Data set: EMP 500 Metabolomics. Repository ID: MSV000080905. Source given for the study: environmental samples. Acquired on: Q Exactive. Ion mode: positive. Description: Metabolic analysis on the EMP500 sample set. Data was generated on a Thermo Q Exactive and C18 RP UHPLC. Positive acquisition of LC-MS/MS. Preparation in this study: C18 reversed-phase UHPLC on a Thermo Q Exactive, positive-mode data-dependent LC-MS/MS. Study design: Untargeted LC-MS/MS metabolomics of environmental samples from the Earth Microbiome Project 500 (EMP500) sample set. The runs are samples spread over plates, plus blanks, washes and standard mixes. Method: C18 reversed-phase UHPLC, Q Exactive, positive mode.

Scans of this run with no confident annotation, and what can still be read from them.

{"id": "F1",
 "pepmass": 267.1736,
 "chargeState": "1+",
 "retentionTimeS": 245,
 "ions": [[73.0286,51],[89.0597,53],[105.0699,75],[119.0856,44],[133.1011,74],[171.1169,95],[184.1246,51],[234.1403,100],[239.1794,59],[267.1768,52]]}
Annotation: Mass differences fit CO to 239.1794. Fragments with one fitting formula: 171.1169 C13H15+, 133.1011 C10H13+, 119.0856 C9H11+, 105.0699 C8H9+, 89.0597 C4H9O2+. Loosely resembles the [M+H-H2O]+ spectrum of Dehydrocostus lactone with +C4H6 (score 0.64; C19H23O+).

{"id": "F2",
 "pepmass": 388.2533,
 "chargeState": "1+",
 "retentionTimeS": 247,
 "ions": [[89.0598,100,"C4H9O2+ from *CCOCCO"],[105.0700,9,"C8H9+"],[109.1013,8,"C8H13+"],[119.0855,4,"C9H11+"],[133.0859,64,"C6H13O3+ from *CCOCCOCCO"],[177.1122,21,"C8H17O4+ from *CCOCCOCCOCCO"],[369.2045,4],[370.2061,4],[371.2200,20],[388.2527,18,"C16H38NO9+ (precursor)"]]}
Annotation: [M+NH4]+ of C16H34O9, probably Octaethylene glycol, OCCOCCOCCOCCOCCOCCOCCOCCO. Likely class: Organooxygen compounds. (p = 0.87).
Structure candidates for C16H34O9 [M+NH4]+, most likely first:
  Octaethylene glycol, OCCOCCOCCOCCOCCOCCOCCOCCO, p=87%
  not listed, p=13%

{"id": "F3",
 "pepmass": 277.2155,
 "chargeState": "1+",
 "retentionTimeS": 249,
 "ions": [[57.0703,49,"C4H9+"],[79.0544,34,"C6H7+"],[93.0699,56,"C7H9+"],[107.0855,39,"C8H11+"],[121.1012,44,"C9H13+"],[135.1168,47,"C10H15+"],[147.0440,65],[165.0547,100],[221.1172,46],[277.2161,42,"C18H29O2+ (precursor)"]]}
Annotation: Composition C18H29O2+; not identified further. (p = 0.99)

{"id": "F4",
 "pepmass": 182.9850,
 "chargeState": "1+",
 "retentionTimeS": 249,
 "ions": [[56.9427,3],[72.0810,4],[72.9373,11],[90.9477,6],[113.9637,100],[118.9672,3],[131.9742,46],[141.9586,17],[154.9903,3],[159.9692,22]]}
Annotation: Reads as inorganic or metal-containing ion. (p = 0.80)

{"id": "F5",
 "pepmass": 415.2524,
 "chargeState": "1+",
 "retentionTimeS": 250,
 "ions": [[73.0286,12,"C3H5O2+"],[81.0699,6,"C6H9+"],[87.0439,12,"C4H7O2+"],[89.0597,100,"C4H9O2+ from *CCOCCO"],[119.0855,33,"C9H11+"],[133.0648,9,"C9H9O+"],[133.0859,58,"C6H13O3+ from *CCOCCOCCO"],[135.0808,6,"C9H11O+"],[177.1130,12,"C8H17O4+ from *CCOCCOCCOCCO"],[415.2463,28]]}
Annotation: [M+H]+ of C18H38O10, probably Nonaethylene glycol, OCCOCCOCCOCCOCCOCCOCCOCCOCCO. Likely class: Organooxygen compounds. (p = 0.85).
Structure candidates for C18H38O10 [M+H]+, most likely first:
  Nonaethylene glycol, OCCOCCOCCOCCOCCOCCOCCOCCOCCO, p=85%
  not listed, p=15%

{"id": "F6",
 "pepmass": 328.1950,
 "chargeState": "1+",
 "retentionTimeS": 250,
 "ions": [[73.0286,36,"C3H5O2+"],[89.0597,100,"C4H9O2+"],[95.0855,9,"C7H11+"],[133.0859,52,"C6H13O3+"],[133.1007,9,"C10H13+"],[143.0857,9,"C11H11+"],[157.1011,10,"C12H13+"],[171.1174,11],[177.1120,11,"C8H17O4+"],[283.1747,24,"C12H27O7+"]]}
Annotation: [M+NH4]+ of C13H26O8; best candidate, uncertain: O=COCCOCCOCCOCCOCCOCCO. This scan alone may not settle the call. (p = 0.52).
Structure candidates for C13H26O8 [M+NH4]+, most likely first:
  O=COCCOCCOCCOCCOCCOCCO, p=52%
  not listed, p=48%

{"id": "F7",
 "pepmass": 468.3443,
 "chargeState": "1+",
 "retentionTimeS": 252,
 "ions": [[60.0811,3],[75.0442,1],[86.0965,11,"C5H12N+"],[104.1069,100,"C5H14NO+"],[105.1101,2],[124.9999,6,"C2H6O4P+"],[184.0732,13,"C5H15NO4P+"],[468.3448,15,"C23H51NO6P+ (precursor)"]]}
Annotation: Likely the lipid LPC O-15:0 (C23H50NO6P, [M+H]+). (p = 0.83)

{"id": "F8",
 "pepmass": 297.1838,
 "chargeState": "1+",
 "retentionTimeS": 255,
 "ions": [[81.0701,16,"C6H9+"],[87.0441,42,"C4H7O2+"],[95.0854,16,"C7H11+"],[191.1430,63,"C13H19O+"],[209.1325,44,"C16H17+"],[215.1434,15,"C15H19O+"],[233.1535,100,"C15H21O2+"],[237.1639,25,"C18H21+"],[265.1804,20],[276.1644,17]]}
Annotation: Ion formula probably C20H25O2+. (p = 0.65)

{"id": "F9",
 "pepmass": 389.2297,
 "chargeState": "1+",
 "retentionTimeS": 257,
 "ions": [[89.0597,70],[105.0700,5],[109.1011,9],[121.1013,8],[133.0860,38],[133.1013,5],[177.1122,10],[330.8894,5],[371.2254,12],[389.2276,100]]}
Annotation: Fragments with one fitting formula: 133.1013 C10H13+, 133.0860 C6H13O3+, 121.1013 C9H13+, 109.1011 C8H13+, 105.0700 C8H9+, 89.0597 C4H9O2+.

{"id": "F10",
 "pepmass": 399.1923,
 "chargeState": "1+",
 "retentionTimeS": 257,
 "ions": [[71.0858,11,"C5H11+"],[73.0286,93,"C3H5O2+"],[85.0285,30,"C4H5O2+"],[89.0597,74],[105.0696,14,"C8H9+"],[123.1166,14,"C9H15+"],[133.0857,37],[296.2945,21],[339.2525,11],[399.1927,100,"C25H28NaO3+ (precursor)"]]}
Annotation: Ion formula probably C25H28NaO3+. This ion alone may not settle the call. (p = 0.83)

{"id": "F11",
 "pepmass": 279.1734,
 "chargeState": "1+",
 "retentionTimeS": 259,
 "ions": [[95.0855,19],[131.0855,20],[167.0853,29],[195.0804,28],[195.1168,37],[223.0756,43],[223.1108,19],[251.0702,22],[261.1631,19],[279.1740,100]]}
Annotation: Mass differences fit H2O to 261.1631, C4H8 to 223.1108. Fragments with one fitting formula: 131.0855 C10H11+, 95.0855 C7H11+.

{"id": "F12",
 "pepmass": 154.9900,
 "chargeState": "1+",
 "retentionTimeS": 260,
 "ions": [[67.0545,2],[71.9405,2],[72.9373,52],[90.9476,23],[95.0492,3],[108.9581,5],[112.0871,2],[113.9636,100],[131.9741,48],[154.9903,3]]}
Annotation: Reads as inorganic or metal-containing ion. (p = 0.80)

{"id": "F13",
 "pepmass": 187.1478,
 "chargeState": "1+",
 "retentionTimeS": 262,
 "ions": [[88.0216,17],[112.9997,11],[116.9519,13],[118.9674,25],[119.9752,43],[131.0854,9,"C10H11+"],[145.1011,88,"C11H13+"],[159.1172,18,"C12H15+"],[172.1244,17,"C13H16+•"],[187.1479,100,"C14H19+ (precursor)"]]}
Annotation: Ion formula probably C14H19+. (p = 0.76)

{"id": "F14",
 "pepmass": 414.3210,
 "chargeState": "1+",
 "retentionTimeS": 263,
 "ions": [[87.0439,21,"C4H7O2+"],[89.0597,100],[105.0702,11,"C8H9+"],[119.0854,6,"C9H11+"],[121.1010,5,"C9H13+"],[133.0860,56],[137.0598,5,"C8H9O2+"],[177.1121,5],[333.2426,26,"C21H33O3+"],[397.3095,20]]}
Annotation: Ion C23H44NO5+, likely [M+NH4]+ of C23H40O5; structure open. (p = 0.72)

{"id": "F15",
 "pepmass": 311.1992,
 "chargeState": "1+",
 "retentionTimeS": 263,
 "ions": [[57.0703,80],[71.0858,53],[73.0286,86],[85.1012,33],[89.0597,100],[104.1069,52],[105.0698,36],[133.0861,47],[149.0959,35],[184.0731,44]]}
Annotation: Fragments with one fitting formula: 133.0861 C6H13O3+, 105.0698 C8H9+, 104.1069 C5H14NO+, 89.0597 C4H9O2+, 85.1012 C6H13+, 73.0286 C3H5O2+, 71.0858 C5H11+, 57.0703 C4H9+.

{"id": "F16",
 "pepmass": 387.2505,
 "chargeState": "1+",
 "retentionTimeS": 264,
 "ions": [[87.0440,10,"C4H7O2+"],[89.0598,47],[105.0698,7,"C8H9+"],[123.1165,3,"C9H15+"],[133.0858,32],[145.1006,3,"C11H13+"],[177.1122,10],[247.1295,2,"C13H20NaO3+"],[371.2284,10],[387.2504,100,"C22H36NaO4+ (precursor)"]]}
Annotation: Ion formula probably C22H36NaO4+. This ion alone may not settle the call. (p = 0.67)

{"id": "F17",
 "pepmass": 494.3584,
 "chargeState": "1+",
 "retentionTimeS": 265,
 "ions": [[60.0811,3],[86.0964,9,"C5H12N+"],[98.0963,28,"C6H12N+"],[104.1069,67,"C5H14NO+"],[116.1069,100,"C6H14NO+"],[117.1105,3],[124.9997,4],[184.0732,9,"C5H15NO4P+"],[196.0730,7,"C6H15NO4P+"],[494.3602,21,"C25H53NO6P+ (precursor)"]]}
Annotation: Ion formula probably C25H53NO6P+. Likely class: Glycerophospholipids. (p = 0.81)

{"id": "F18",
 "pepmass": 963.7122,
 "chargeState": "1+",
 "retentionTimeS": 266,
 "ions": [[60.0811,3],[86.0964,9,"C5H12N+"],[104.1069,100,"C5H14NO+"],[105.1107,2],[124.9998,4],[184.0734,10,"C5H15NO4P+"],[445.2686,1],[482.3600,44],[483.3621,4],[504.3430,1]]}
Annotation: Ion formula probably C48H105N2O12P2+. Likely class: Glycerophospholipids. (p = 0.89)

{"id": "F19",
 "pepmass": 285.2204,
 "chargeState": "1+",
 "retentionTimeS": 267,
 "ions": [[73.0286,16],[89.0597,24],[129.0698,39,"C10H9+"],[145.1010,19,"C11H13+"],[169.1012,18,"C13H13+"],[183.1167,17,"C14H15+"],[239.1475,17],[243.2874,39],[267.2099,30,"C20H27+"],[285.2202,100,"C20H29O+ (precursor)"]]}
Annotation: Ion formula probably C20H29O+. (p = 0.86)

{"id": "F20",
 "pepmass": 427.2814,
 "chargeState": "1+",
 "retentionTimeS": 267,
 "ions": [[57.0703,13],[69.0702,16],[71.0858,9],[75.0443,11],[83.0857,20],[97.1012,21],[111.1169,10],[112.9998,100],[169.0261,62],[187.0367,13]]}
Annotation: Ion formula probably C27H39O4+. This scan alone may not settle the call. Some main peaks are unassigned, so the spectrum may be mixed.

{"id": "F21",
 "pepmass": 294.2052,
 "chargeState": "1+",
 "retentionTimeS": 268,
 "ions": [[71.0857,54,"C5H11+"],[81.0700,57,"C6H9+"],[93.0698,62,"C7H9+"],[95.0855,42,"C7H11+"],[99.0805,45,"C6H11O+"],[121.1012,44,"C9H13+"],[135.1168,42,"C10H15+"],[179.1431,100,"C12H19O+"],[207.1744,51,"C14H23O+"],[221.1172,75,"C13H17O3+"]]}
Annotation: Ion C17H28NO3+, likely [M+NH4]+ of C17H24O3; structure open. (p = 0.90)

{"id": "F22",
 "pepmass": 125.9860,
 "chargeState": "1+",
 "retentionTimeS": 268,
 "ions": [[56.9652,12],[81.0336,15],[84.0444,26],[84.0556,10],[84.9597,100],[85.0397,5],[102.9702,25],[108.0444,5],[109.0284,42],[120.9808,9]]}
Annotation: Likely calcium adduct ion: CaC3H4NO2+. (p = 0.65)

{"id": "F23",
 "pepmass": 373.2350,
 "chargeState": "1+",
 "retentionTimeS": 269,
 "ions": [[69.0702,5,"C5H9+"],[73.0286,17,"C3H5O2+"],[81.0699,5,"C6H9+"],[89.0597,28],[95.0854,6,"C7H11+"],[109.1010,6,"C8H13+"],[133.0857,18],[177.1122,5],[327.2017,6],[373.2348,100,"C21H34NaO4+ (precursor)"]]}
Annotation: Ion formula probably C21H34NaO4+. This ion alone may not settle the call. (p = 0.77)

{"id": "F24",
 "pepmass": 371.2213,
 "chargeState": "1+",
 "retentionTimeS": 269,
 "ions": [[73.0286,17,"C3H5O2+"],[87.0442,10,"C4H7O2+"],[89.0597,100],[105.0698,5,"C8H9+"],[109.1011,13,"C8H13+"],[133.0860,51],[177.1124,14],[327.2014,5],[354.3113,6],[371.2191,57,"C23H31O4+ (precursor)"]]}
Annotation: Ion C23H31O4+, likely [M+H]+ of C23H30O4; structure open. This scan alone may not settle the call. (p = 0.87)

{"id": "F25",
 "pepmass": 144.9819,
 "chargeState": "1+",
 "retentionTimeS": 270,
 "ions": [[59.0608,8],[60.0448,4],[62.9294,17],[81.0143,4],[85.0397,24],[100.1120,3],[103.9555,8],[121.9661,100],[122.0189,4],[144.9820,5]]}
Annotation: Reads as inorganic or metal-containing ion. This scan alone may not settle the call. (p = 0.78)

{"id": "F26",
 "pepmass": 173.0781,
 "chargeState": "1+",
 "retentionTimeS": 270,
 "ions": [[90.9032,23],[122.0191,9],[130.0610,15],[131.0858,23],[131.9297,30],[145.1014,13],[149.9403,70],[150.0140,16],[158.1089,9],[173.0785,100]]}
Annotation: Ion formula probably C6H14NaO4+. This scan alone may not settle the call.

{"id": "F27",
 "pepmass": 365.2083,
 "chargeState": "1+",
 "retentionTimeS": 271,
 "ions": [[69.0702,5,"C5H9+"],[71.0858,8,"C5H11+"],[81.0701,7,"C6H9+"],[91.0541,6,"C7H7+"],[93.0699,6,"C7H9+"],[99.0804,7,"C6H11O+"],[119.0853,7,"C9H11+"],[305.2464,7],[347.2579,28],[365.2104,100,"C22H30NaO3+ (precursor)"]]}
Annotation: Composition C22H30NaO3+; not identified further. This ion alone may not settle the call. (p = 0.98)

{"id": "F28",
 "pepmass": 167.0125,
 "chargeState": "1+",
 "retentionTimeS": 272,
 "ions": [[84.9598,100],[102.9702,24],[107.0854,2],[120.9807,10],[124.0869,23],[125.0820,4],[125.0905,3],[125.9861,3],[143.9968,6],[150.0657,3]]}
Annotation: Likely calcium adduct ion: CaC5H7N2O2+. (p = 0.89)

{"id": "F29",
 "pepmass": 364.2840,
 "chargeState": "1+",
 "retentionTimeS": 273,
 "ions": [[57.0702,69,"C4H9+"],[62.9821,100],[71.0857,93,"C5H11+"],[93.0697,66,"C7H9+"],[99.0803,72,"C6H11O+"],[105.0695,77,"C8H9+"],[119.0856,100,"C9H11+"],[131.0855,65,"C10H11+"],[133.1011,79,"C10H13+"],[145.1012,71,"C11H13+"]]}
Annotation: Tentatively the lipid FA 20:5;O ethyl ester (C22H34O3, [M+NH4]+). (p = 0.62)

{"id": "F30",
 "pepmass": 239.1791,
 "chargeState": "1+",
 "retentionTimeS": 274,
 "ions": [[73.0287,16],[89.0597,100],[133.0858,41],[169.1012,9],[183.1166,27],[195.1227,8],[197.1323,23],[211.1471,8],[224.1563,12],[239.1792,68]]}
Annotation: Ion formula probably C18H23+. The call may need more than this one scan. Some main peaks are unassigned, so the spectrum may be mixed.

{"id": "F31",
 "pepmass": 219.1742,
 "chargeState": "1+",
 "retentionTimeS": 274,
 "ions": [[57.0703,19,"C4H9+"],[69.0701,2,"C5H9+"],[87.0441,11],[105.0700,2,"C8H9+"],[131.0853,2,"C10H11+"],[159.1167,2,"C12H15+"],[163.1116,6,"C11H15O+"],[175.0876,3],[203.1435,4,"C14H19O+"],[219.1743,100,"C15H23O+ (precursor)"]]}
Annotation: Ion C15H23O+, likely [M+H]+ of C15H22O; structure open. (p = 0.88).
Structure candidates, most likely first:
  3,5-Di-tert-butylbenzaldehyde, CC(C)(C)c1cc(C=O)cc(C(C)(C)C)c1 as [M+H]+, p=35%
  3,5-Di-tert-butyl-4-hydroxybenzyl alcohol, CC(C)(C)c1cc(CO)cc(C(C)(C)C)c1O as [M+H-H2O]+, p=8%
  not listed, p=57%

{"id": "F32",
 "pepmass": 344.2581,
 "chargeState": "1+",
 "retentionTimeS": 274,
 "ions": [[81.0699,6,"C6H9+"],[89.0597,29],[105.0333,9,"C7H5O+"],[133.0858,20],[163.0751,12,"C10H11O2+"],[177.1118,5],[264.1965,5,"C16H26NO2+"],[303.2313,9,"C20H31O2+"],[327.1998,8],[344.2585,100,"C22H34NO2+ (precursor)"]]}
Annotation: Ion formula probably C22H34NO2+. (p = 0.65)

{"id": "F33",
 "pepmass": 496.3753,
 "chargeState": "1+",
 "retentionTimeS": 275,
 "ions": [[60.0811,4],[86.0964,10,"C5H12N+"],[104.1068,100,"C5H14NO+"],[105.1101,2],[124.9997,6,"C2H6O4P+"],[184.0732,13,"C5H15NO4P+"],[496.3756,14,"C25H55NO6P+ (precursor)"]]}
Annotation: Likely the lipid LPC O-17:0 (C25H54NO6P, [M+H]+). (p = 0.80)

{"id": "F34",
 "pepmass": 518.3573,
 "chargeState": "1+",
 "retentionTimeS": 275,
 "ions": [[80.9479,2],[86.0965,23,"C5H12N+"],[87.0443,1],[104.1069,100,"C5H14NO+"],[105.1103,2],[146.9816,7,"C2H5NaO4P+"],[459.2843,70,"C22H45NaO6P+"],[460.2868,7],[518.3580,20,"C25H54NNaO6P+ (precursor)"]]}
Annotation: Likely the lipid LPC O-17:0 (C25H54NO6P, [M+Na]+). (p = 0.74)
